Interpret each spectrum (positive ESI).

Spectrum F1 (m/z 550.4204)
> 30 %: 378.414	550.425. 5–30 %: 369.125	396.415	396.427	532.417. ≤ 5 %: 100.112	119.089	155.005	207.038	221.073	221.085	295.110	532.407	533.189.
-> Ion formula probably C29H61NO6P+. A better scan would help confirm this. RT = 5.6 min

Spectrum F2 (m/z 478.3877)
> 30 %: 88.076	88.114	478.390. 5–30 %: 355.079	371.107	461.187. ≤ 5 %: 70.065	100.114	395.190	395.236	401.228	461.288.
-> Ion formula probably C29H52NO4+. A better scan would help confirm this. RT = 7.0 min

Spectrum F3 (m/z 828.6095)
> 30 %: 828.611 [precursor]. 5–30 %: 184.074 [C5H15NO4P+]	770.605 [C44H85NO7P+ (loss of C2H2O2)]. ≤ 5 %: 769.519.
-> Likely formula C46H86NO9P ([M+H]+, ion C46H87NO9P+). A better scan would help confirm this. RT = 6.8 min

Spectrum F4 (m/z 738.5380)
> 30 %: 738.543 [precursor]. 5–30 %: 184.074 [C5H15NO4P+]	597.484	666.478 [C42H67O4P+•]	703.570. ≤ 5 %: 311.274 [C23H35+]	542.499	597.520	703.601	721.456.
-> Ion formula probably C42H77NO7P+. RT = 5.8 min

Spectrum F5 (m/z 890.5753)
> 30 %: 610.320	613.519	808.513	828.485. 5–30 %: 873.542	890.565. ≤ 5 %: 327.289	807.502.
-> The ion is C46H85NO13P+. Much of the strong signal is not assigned to this ion. RT = 5.6 min

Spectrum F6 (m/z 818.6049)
> 30 %: 760.583 [C46H81O6P+•]	818.606 [precursor]. 5–30 %: 184.073 [C5H15NO4P+].
-> Likely formula C48H84NO7P ([M+H]+, ion C48H85NO7P+). RT = 6.6 min

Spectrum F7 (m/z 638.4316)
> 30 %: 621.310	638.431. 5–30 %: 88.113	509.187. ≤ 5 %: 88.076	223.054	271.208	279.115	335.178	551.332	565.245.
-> Fragments with one fitting formula: 88.113 C5H14N+, 88.076 C4H10NO+. RT = 5.6 min

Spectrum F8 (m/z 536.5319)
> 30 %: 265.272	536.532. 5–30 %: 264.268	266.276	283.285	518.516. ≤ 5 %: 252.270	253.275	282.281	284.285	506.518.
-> Ion formula probably C35H68NO2+. What was isolated is the M+2 isotope of that ion. RT = 7.1 min

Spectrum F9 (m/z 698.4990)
> 30 %: 681.470 [C42H65O7+ (loss of NH3)]	698.501 [precursor]. 5–30 %: 119.085 [C9H11+]. ≤ 5 %: 547.408	557.481	561.383 [C33H53O7+].
-> Ion formula probably C42H68NO7+. RT = 6.1 min.
Possible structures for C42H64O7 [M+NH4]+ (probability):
CCCCCCCCCCCCCCCCCC(=O)OCC(O)C1OC(c2ccc(C)c(C)c2)OC2COC(c3ccc(C)c(C)c3)OC21 14%
not listed 86%

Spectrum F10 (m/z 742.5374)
> 30 %: 601.517 [C39H69O4+]. 5–30 %: 184.073 [C5H15NO4P+].
-> Ion formula probably C41H77NO8P+. Likely class: Glycerophospholipids. RT = 6.5 min

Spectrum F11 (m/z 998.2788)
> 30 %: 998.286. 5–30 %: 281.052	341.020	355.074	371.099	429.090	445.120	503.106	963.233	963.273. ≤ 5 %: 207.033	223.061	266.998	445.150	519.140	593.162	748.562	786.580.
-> Likely siloxane background ion. RT = 7.2 min

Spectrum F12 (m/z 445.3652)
> 30 %: 445.367 [precursor]. 5–30 %: 139.075 [C8H11O2+]	289.289 [C21H37+]	307.302 [C21H39O+]	385.344	399.362 [C28H47O+ (loss of CH2O2)]	417.372 [C28H49O2+ (loss of CO)]	427.357 [C29H47O2+ (loss of H2O)]. ≤ 5 %: 83.087	137.059 [C8H9O2+]	149.140	151.075 [C9H11O2+]	163.146	165.092 [C10H13O2+]	193.085	221.155 [C14H21O2+]	291.230	341.011	361.274 [C23H37O3+ (loss of C6H12)]	403.352	409.344	428.375.
-> The ion is C29H49O3+. A better scan would help confirm this. RT = 5.9 min.
Possible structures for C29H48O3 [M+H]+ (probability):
CC(=O)Oc1cc(C)c2c(c1)CCC(C)(CCCC(C)CCCC(C)CCCC(C)C)O2 9%
CC(=CCC1=C(C)C(=O)C2(C)OC2(C)C1=O)CCCC(C)CCCC(C)CCCC(C)C 4%
not listed 87%

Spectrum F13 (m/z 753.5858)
> 30 %: 753.586 [precursor]. 5–30 %: 570.520	694.512 [C38H74NNaO6P+ (loss of C3H9N)]. ≤ 5 %: 580.533	742.574.
-> Ion formula probably C41H83N2NaO6P+. Likely class: Sphingolipids. RT = 6.5 min

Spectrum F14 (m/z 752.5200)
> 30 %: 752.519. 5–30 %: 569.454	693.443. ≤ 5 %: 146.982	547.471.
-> The ion is C40H76NNaO8P+. RT = 5.6 min

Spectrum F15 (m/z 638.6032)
> 30 %: 638.606 [precursor]. 5–30 %: 283.264 [C18H35O2+]	311.295 [C20H39O2+]. ≤ 5 %: 453.132	509.183	565.244	621.308	636.544.
-> Ion formula probably C40H80NO4+. RT = 7.2 min

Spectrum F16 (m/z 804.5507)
> 30 %: 804.548 [precursor]. 5–30 %: 621.484	745.477 [C41H71NaO8P+ (loss of C3H9N)]. ≤ 5 %: 146.982 [C2H5NaO4P+]	367.336	555.440	599.502.
-> Likely formula C44H80NO8P ([M+Na]+, ion C44H80NNaO8P+). Likely class: Glycerophospholipids. RT = 6.0 min

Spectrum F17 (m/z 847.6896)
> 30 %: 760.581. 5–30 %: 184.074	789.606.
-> Ion formula probably C47H96N2O8P+. A better scan would help confirm this. RT = 6.7 min

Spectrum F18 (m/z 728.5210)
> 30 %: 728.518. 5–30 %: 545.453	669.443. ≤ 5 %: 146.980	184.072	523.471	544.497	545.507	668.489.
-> Ion formula probably C38H76NNaO8P+. RT = 6.0 min

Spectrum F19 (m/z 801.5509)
> 30 %: 219.174 [C15H23O+]	784.524 [C48H70N3O6+ (loss of NH3)]	801.549 [precursor]. 5–30 %: 203.143 [C14H19O+]	728.461 [C44H62N3O6+ (loss of C4H11N)].
-> Tentatively Irganox 3114, CC(C)(C)c1cc(Cn2c(=O)n(Cc3cc(C(C)(C)C)c(O)c(C(C)(C)C)c3)c(=O)n(Cc3cc(C(C)(C)C)c(O)c(C(C)(C)C)c3)c2=O)cc(C(C)(C)C)c1O (C48H69N3O6, [M+NH4]+). Likely class: Benzene and substituted derivatives. RT = 5.6 min.
Possible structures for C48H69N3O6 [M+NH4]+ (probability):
Irganox 3114, CC(C)(C)c1cc(Cn2c(=O)n(Cc3cc(C(C)(C)C)c(O)c(C(C)(C)C)c3)c(=O)n(Cc3cc(C(C)(C)C)c(O)c(C(C)(C)C)c3)c2=O)cc(C(C)(C)C)c1O 66%
not listed 34%

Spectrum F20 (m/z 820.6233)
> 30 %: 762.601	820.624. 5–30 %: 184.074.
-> Ion formula probably C48H87NO7P+. A better scan would help confirm this. RT = 7.2 min

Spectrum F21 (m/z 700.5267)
> 30 %: 337.274 [C21H37O3+]	364.262	700.527 [precursor]. 5–30 %: 460.284 [C23H43NO6P+]	559.508 [C37H67O3+]. ≤ 5 %: 266.284	279.269	682.515.
-> A weak lead: PE O-34:3, C39H74NO7P, [M+H]+. RT = 6.7 min

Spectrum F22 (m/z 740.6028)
> 30 %: 740.600 [precursor]. 5–30 %: 100.113 [C6H14N+]	599.496. ≤ 5 %: 88.113 [C5H14N+]	184.071	262.251	350.344 [C23H44NO+]	597.474 [C35H65O7+]	641.519 [C41H69O5+ (loss of C2H13NO3)]	681.479	731.532.
-> Ion formula probably C43H82NO8+. RT = 5.6 min

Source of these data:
Organism or sample type: Homo sapiens
Method: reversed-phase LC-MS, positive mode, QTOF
Clinical group: scleroderma, high risk, borderline pulmonary pressures
Material: plasma
Treatment: peak exercise
Dataset: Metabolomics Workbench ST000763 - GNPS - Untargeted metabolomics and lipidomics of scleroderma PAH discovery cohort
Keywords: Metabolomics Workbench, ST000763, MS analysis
